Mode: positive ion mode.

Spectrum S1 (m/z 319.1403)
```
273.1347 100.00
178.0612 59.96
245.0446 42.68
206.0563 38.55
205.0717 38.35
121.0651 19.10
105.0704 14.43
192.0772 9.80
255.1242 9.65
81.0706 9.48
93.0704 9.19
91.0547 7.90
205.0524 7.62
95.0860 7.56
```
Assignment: Likely formula C15H18N4O4 ([M+H]+, ion C15H19N4O4+). A better scan would help confirm this. Retention 589 s.
Fragment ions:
81.0706 C6H9+
91.0547 C7H7+
93.0704 C7H9+
95.0860 C7H11+
105.0704 C8H9+
121.0651 C8H9O+
178.0612 C8H8N3O2+
192.0772 C9H10N3O2+
205.0717 C9H9N4O2+
206.0563 C9H8N3O3+
245.0446 C11H7N3O4+•
255.1242 C14H15N4O+ (loss of CH2O2 + H2O)
273.1347 C14H17N4O2+ (loss of CH2O2)

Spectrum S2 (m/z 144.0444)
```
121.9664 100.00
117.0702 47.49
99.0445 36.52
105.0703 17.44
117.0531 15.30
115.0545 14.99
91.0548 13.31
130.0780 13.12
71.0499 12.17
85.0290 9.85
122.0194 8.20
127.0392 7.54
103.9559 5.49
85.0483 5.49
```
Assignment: Best ion formula, uncertain: C9H6NO+. The call may need more than this one scan. Some main peaks are unassigned, so the spectrum may be mixed. Retention 590 s.

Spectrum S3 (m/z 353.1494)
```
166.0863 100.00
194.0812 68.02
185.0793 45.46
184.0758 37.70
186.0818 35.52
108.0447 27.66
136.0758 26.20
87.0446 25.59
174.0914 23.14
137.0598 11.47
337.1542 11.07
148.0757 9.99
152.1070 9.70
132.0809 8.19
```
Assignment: By mass alone: 174.0914 C11H12NO+, 152.1070 C9H14NO+, 148.0757 C9H10NO+, 136.0758 C8H10NO+, 132.0809 C9H10N+, 108.0447 C6H6NO+, 87.0446 C4H7O2+. No confident formula. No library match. Retention 590 s.

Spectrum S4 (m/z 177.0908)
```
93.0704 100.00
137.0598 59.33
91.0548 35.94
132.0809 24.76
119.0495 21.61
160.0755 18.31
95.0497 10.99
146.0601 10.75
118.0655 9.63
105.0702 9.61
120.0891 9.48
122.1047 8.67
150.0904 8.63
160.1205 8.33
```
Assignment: Likely formula C11H12O2 ([M+H]+, ion C11H13O2+). Retention 591 s.
Fragment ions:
91.0548 C7H7+ (loss of C4H6O2)
93.0704 C7H9+ (loss of C4H4O2)
95.0497 C6H7O+ (loss of C5H6O)
105.0702 C8H9+ (loss of C3H4O2)
119.0495 C8H7O+ (loss of C3H6O)
137.0598 C8H9O2+ (loss of C3H4)

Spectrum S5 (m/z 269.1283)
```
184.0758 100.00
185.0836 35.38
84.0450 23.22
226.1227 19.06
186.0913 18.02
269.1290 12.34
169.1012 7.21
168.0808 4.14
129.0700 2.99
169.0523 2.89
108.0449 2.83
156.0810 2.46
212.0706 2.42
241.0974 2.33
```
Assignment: Probably not a sample metabolite as such: calcium adduct ion, CaC10H24NO3Na+. Retention 591 s.

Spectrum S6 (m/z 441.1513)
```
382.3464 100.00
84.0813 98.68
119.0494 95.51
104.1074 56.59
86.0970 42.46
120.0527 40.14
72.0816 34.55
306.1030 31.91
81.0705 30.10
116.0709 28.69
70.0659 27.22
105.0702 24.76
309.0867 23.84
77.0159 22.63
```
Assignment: By mass alone: 116.0709 C5H10NO2+, 105.0702 C8H9+, 104.1074 C5H14NO+, 86.0970 C5H12N+, 84.0813 C5H10N+, 81.0705 C6H9+. No confident formula. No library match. Retention 592 s.

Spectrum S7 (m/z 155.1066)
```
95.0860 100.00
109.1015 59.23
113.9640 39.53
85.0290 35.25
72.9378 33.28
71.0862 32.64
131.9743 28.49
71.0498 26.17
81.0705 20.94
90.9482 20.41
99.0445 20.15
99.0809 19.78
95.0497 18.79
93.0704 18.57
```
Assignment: Likely formula C9H14O2 ([M+H]+, ion C9H15O2+). Retention 593 s.
Ranked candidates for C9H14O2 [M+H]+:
0.07 5-pent-1-enyloxolan-2-one, CCCC=CC1CCC(=O)O1
0.04 5-(3-methylbut-1-enyl)oxolan-2-one, CC(C)C=CC1CCC(=O)O1
0.89 none of these
Fragment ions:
71.0498 C4H7O+ (loss of C5H8O)
71.0862 C5H11+ (loss of C4H4O2)
81.0705 C6H9+ (loss of C3H6O2)
85.0290 C4H5O2+ (loss of C5H10)
93.0704 C7H9+ (loss of C2H6O2)
95.0497 C6H7O+ (loss of C3H8O)
95.0860 C7H11+ (loss of C2H4O2)
99.0445 C5H7O2+ (loss of C4H8)
99.0809 C6H11O+ (loss of C3H4O)
109.1015 C8H13+ (loss of CH2O2)

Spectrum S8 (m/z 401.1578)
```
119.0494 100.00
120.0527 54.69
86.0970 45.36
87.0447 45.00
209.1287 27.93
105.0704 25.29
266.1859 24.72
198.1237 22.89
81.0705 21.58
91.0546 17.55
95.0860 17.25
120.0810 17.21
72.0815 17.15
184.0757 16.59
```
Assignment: By mass alone: 120.0810 C8H10N+, 105.0704 C8H9+, 95.0860 C7H11+, 91.0546 C7H7+, 87.0447 C4H7O2+, 86.0970 C5H12N+, 81.0705 C6H9+. No confident formula. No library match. Retention 595 s.

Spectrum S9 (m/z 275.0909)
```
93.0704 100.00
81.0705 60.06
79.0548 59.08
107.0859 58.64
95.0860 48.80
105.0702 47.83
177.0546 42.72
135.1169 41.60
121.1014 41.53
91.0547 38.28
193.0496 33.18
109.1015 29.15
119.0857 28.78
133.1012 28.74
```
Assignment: Best ion formula, uncertain: C15H15O5+. Retention 595 s.
Fragment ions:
79.0548 C6H7+
81.0705 C6H9+
91.0547 C7H7+
93.0704 C7H9+
95.0860 C7H11+
105.0702 C8H9+
107.0859 C8H11+
119.0857 C9H11+
177.0546 C10H9O3+ (loss of C5H6O2)
193.0496 C10H9O4+ (loss of C5H6O)

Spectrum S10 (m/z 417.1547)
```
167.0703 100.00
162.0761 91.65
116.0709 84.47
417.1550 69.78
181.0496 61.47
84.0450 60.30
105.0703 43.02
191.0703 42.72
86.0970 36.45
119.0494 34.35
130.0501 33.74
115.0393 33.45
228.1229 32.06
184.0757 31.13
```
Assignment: By mass alone: 130.0501 C5H8NO3+, 116.0709 C5H10NO2+, 115.0393 C5H7O3+, 105.0703 C8H9+, 86.0970 C5H12N+, 84.0450 C4H6NO+. No confident formula. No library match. Retention 596 s.

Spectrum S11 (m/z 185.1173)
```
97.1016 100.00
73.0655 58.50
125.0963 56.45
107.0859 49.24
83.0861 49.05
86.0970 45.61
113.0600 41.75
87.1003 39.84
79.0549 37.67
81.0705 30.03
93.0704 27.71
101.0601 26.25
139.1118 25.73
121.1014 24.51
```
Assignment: Precursor loses CH2O2 to 139.1118, C2H4O2 to 125.0963, CH2O2 + H2O to 121.1014. By mass alone: 139.1118 C9H15O+, 125.0963 C8H13O+, 121.1014 C9H13+, 113.0600 C6H9O2+, 107.0859 C8H11+, 101.0601 C5H9O2+, 97.1016 C7H13+, 93.0704 C7H9+, 83.0861 C6H11+, 81.0705 C6H9+, 79.0549 C6H7+. No confident formula. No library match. Retention 596 s.

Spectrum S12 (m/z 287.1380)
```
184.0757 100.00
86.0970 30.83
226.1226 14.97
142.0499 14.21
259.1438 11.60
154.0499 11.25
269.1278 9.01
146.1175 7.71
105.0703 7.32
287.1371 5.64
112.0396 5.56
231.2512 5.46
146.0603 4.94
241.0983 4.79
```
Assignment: Precursor loses CO to 259.1438. By mass alone: 154.0499 C7H8NO3+, 146.1175 C7H16NO2+, 142.0499 C6H8NO3+, 112.0396 C5H6NO2+, 105.0703 C8H9+, 86.0970 C5H12N+. No confident formula. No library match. Retention 596 s.

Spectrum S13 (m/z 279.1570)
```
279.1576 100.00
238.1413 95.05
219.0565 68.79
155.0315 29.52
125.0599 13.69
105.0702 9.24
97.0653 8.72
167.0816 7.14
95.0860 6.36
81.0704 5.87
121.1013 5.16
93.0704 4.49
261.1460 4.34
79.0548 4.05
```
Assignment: Best ion formula, uncertain: C14H24NaO4+. A better scan would help confirm this. Retention 597 s.

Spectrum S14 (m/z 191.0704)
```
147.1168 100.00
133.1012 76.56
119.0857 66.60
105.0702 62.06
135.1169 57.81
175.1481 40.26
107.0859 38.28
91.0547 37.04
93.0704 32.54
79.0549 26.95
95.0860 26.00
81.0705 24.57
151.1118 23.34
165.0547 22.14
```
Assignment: Composition C11H11O3+; not identified further. Retention 597 s.

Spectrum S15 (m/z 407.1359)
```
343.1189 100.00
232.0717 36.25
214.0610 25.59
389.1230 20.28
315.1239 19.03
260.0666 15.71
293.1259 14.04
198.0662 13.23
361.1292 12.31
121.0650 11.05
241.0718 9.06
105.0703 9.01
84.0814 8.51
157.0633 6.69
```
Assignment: Likely formula C21H18N4O5 ([M+H]+, ion C21H19N4O5+). Class: Carboxylic acids and derivatives. Retention 598 s.
Fragment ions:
84.0814 C5H10N+
105.0703 C8H9+
121.0650 C8H9O+
198.0662 C11H8N3O+
214.0610 C11H8N3O2+
232.0717 C11H10N3O3+
241.0718 C12H9N4O2+
260.0666 C12H10N3O4+
343.1189 C20H15N4O2+ (loss of CH2O2 + H2O)

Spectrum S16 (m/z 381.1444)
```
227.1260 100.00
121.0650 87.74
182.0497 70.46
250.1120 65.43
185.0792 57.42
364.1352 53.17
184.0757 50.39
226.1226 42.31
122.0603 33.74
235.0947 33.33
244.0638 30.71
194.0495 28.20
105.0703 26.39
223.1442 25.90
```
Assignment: By mass alone: 122.0603 C7H8NO+, 121.0650 C8H9O+, 105.0703 C8H9+. No confident formula. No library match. Retention 598 s.

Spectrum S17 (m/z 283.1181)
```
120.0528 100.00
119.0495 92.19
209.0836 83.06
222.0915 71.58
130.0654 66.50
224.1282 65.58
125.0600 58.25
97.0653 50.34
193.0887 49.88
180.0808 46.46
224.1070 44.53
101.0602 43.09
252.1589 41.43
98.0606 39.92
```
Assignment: By mass alone: 130.0654 C9H8N+, 125.0600 C7H9O2+, 101.0602 C5H9O2+, 98.0606 C5H8NO+, 97.0653 C6H9O+. No confident formula. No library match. Retention 599 s.

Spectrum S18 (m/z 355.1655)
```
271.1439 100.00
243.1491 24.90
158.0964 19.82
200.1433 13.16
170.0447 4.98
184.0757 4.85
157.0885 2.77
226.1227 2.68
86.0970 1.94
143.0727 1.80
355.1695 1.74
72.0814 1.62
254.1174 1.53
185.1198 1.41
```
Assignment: Best ion formula, uncertain: C20H23N2O4+. Retention 599 s.
Ranked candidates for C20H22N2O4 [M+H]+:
0.08 CC(=O)CC(=O)N1C(=O)C2C3C(=O)N(C)c4cccc(c43)CC2C1(C)C (in silico)
0.03 Asperorydine H, CNc1cccc2c1C(=O)C1C3C(O)=C(C(C)=O)C(=O)N3C(C)(C)C1C2
0.89 none of these
Fragment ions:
158.0964 C11H12N+
170.0447 C7H8NO4+
184.0757 C12H10NO+
200.1433 C14H18N+
243.1491 C15H19N2O+
271.1439 C16H19N2O2+ (loss of C4H4O2)
355.1695 C20H23N2O4+ (precursor)

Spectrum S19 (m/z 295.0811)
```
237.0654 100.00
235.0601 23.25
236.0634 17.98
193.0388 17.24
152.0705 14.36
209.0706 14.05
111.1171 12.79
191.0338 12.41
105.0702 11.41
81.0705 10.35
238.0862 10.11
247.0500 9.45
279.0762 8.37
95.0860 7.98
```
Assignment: Composition C14H15O7+; not identified further. A better scan would help confirm this. Some main peaks are unassigned, so the spectrum may be mixed. Retention 600 s.

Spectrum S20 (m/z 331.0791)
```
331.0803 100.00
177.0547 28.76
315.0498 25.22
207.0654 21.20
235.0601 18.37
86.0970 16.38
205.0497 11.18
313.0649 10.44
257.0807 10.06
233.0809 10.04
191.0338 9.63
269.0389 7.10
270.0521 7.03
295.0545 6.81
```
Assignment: By mass alone: 86.0970 C5H12N+. No confident formula. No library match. Retention 600 s.

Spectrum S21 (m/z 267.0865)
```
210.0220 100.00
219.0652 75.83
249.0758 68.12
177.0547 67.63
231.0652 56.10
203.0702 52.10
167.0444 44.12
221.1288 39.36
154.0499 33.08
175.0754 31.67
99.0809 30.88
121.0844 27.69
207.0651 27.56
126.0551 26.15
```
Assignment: Precursor loses H2O to 249.0758, 2 H2O to 231.0652, C2H4O2 to 207.0651, CH2O2 + H2O to 203.0702. By mass alone: 126.0551 C6H8NO2+, 99.0809 C6H11O+. No confident formula. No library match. Retention 601 s.

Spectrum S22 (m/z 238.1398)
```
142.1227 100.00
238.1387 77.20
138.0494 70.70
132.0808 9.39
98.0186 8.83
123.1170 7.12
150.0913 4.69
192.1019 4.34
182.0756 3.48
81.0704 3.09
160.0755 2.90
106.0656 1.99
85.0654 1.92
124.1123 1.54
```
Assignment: By mass alone: 142.1227 C8H16NO+, 123.1170 C9H15+. No confident formula. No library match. Retention 601 s.

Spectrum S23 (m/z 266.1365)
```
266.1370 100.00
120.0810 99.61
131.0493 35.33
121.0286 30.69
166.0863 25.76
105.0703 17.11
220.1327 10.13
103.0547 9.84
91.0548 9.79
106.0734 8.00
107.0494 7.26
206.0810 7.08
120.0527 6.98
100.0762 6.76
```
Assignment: Precursor loses CH2O2 to 220.1327. By mass alone: 100.0762 C5H10NO+. Candidate ion formulas, none certain: C12H21NNaO4+ (score 0.12, explains 74%). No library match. Retention 602 s.

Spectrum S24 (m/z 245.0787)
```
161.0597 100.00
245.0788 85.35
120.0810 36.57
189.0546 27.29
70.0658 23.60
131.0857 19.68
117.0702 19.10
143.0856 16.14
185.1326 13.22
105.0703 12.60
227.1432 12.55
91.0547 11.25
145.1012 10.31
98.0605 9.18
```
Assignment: By mass alone: 145.1012 C11H13+, 143.0856 C11H11+, 131.0857 C10H11+, 117.0702 C9H9+, 105.0703 C8H9+, 98.0605 C5H8NO+, 91.0547 C7H7+. No confident formula. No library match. Retention 602 s.

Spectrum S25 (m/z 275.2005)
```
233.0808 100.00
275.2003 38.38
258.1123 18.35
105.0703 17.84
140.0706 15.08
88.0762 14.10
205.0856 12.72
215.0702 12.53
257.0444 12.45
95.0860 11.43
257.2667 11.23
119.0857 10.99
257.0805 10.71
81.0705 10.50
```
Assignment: Composition C18H27O2+; not identified further. A better scan would help confirm this. Retention 603 s.

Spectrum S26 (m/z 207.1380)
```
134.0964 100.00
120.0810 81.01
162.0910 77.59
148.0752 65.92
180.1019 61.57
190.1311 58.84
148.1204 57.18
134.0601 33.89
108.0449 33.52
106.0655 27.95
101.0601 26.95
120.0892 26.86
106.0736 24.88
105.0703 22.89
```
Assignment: By mass alone: 134.0964 C9H12N+, 134.0601 C8H8NO+, 105.0703 C8H9+, 101.0601 C5H9O2+. No confident formula. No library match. Retention 603 s.

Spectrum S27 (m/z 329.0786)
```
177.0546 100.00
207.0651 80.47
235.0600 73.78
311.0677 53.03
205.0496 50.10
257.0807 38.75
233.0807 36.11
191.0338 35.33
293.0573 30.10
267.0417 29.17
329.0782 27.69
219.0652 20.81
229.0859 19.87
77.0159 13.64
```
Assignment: Tentatively Peyroisocoumarin A, COc1cc(O)c2c(=O)oc(CC(O)C(Cl)C(C)O)cc2c1 or a related isomer (C15H17ClO6, [M+H]+). Class: Isocoumarins and derivatives. Retention 604 s.
Ranked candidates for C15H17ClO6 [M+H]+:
0.41 Peyroisocoumarin A, COc1cc(O)c2c(=O)oc(CC(O)C(Cl)C(C)O)cc2c1
0.03 COc1cc(O)c2c(=O)oc(CC(O)CC(O)CCl)cc2c1 (in silico)
0.56 none of these
Fragment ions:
77.0159 C3H6Cl+
177.0546 C10H9O3+
191.0338 C10H7O4+
205.0496 C11H9O4+
207.0651 C11H11O4+
219.0652 C12H11O4+
229.0859 C14H13O3+ (loss of CH5ClO3)
233.0807 C13H13O4+ (loss of C2H5ClO2)
235.0600 C12H11O5+ (loss of C3H7ClO)
257.0807 C15H13O4+ (loss of H5ClO2)
267.0417 C13H12ClO4+ (loss of C2H6O2)
329.0782 C15H18ClO6+ (precursor)

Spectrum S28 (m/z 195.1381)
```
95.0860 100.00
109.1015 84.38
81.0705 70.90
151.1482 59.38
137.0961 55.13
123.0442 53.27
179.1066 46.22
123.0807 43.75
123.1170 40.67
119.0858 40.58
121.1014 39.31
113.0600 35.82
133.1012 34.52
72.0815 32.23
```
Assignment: Precursor loses CO2 to 151.1482. By mass alone: 151.1482 C11H19+, 137.0961 C9H13O+, 133.1012 C10H13+, 123.1170 C9H15+, 123.0807 C8H11O+, 123.0442 C7H7O2+, 121.1014 C9H13+, 119.0858 C9H11+, 113.0600 C6H9O2+, 109.1015 C8H13+, 95.0860 C7H11+, 81.0705 C6H9+. No confident formula. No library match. Retention 604 s.

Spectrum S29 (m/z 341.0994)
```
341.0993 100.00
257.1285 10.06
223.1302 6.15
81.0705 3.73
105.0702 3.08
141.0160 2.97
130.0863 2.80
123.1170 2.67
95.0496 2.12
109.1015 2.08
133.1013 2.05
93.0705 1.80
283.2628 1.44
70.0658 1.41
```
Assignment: By mass alone: 133.1013 C10H13+, 130.0863 C6H12NO2+, 123.1170 C9H15+, 109.1015 C8H13+, 105.0702 C8H9+, 95.0496 C6H7O+, 93.0705 C7H9+, 81.0705 C6H9+, 70.0658 C4H8N+. No confident formula. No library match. Retention 605 s.

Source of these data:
Species named by the depositors: Streptomyces
Mass spectrometer: Q Exactive
Sample: extract: methanol
Dataset: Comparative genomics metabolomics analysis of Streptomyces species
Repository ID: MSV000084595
